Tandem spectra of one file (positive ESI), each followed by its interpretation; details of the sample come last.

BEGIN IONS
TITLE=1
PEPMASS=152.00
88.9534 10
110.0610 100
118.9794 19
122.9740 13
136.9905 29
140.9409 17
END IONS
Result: Reads as inorganic or metal-containing ion. This scan alone may not settle the call. Estimated probability 0.78. Energy setting: 4.

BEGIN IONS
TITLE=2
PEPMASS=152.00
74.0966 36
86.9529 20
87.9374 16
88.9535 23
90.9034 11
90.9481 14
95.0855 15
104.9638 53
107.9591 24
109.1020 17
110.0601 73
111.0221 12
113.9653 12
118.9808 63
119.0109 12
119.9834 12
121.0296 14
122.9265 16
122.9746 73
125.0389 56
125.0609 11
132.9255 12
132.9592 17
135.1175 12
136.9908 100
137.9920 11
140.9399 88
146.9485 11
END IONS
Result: Reads as inorganic or metal-containing ion. This scan alone may not settle the call. Estimated probability 0.78. Energy setting: 4.

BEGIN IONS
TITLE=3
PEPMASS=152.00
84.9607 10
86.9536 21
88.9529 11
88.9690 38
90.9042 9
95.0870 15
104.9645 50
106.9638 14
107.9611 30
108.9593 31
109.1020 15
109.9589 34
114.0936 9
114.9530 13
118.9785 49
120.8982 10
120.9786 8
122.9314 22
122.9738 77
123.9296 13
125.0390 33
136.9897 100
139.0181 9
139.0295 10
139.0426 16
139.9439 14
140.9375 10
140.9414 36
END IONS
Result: Reads as inorganic or metal-containing ion. This scan alone may not settle the call. Estimated probability 0.78. Energy setting: 4.

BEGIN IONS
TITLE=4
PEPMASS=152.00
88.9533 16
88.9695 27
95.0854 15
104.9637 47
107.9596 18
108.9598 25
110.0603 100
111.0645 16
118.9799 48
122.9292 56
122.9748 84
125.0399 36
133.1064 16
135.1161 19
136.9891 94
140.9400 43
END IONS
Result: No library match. No confident formula. Energy setting: 4.

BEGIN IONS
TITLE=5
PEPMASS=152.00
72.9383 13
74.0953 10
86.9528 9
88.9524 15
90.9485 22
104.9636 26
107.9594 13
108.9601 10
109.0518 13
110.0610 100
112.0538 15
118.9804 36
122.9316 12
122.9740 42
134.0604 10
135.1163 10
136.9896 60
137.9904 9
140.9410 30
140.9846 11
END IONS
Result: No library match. No confident formula. Energy setting: 4.

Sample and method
MS platform: Waters SYNAPT G2-S
